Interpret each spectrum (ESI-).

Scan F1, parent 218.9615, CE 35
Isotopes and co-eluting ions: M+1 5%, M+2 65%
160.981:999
Ion formula probably C8H5Cl2O3-. Much of the strong signal is not assigned to this ion. It comes off at 47.2 min.

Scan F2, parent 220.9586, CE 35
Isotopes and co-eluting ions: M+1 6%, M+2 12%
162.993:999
Ion formula probably C8H5Cl2O3-. What was isolated is the M+2 isotope of that ion. It comes off at 47.2 min.

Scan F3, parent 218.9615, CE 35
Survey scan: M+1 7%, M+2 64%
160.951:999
Ion formula probably C8H5Cl2O3-. Much of the strong signal is not assigned to this ion. It comes off at 47.2 min.

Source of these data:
Listed for the study as a whole: Jatropha curcas, blank sample
Mass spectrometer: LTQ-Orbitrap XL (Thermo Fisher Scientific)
Sample: dev stage: stage 3; tissue: fruit; isolate: KDRI2022_SE15_JC0003; organism: Jatropha curcas
Dataset: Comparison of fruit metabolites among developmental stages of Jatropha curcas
